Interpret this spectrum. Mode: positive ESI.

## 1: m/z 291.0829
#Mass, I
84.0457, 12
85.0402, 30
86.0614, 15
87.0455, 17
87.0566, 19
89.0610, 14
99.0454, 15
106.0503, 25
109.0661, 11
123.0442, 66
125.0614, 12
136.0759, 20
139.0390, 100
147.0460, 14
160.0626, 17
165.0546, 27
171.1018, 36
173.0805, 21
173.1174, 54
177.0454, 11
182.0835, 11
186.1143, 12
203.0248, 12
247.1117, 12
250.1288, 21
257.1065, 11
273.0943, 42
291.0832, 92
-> Fragments with one fitting formula: 106.0503 C3H8NO3+, 85.0402 C3H5N2O+. Elutes at 54 s.

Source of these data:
Listed for the study as a whole: Homo sapiens, environmental samples
Mass spectrometer: Orbitrap (Q-Exactive)
Study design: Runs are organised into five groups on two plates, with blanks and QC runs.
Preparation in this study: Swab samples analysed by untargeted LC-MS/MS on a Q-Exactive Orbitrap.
Sample metadata: material: swab
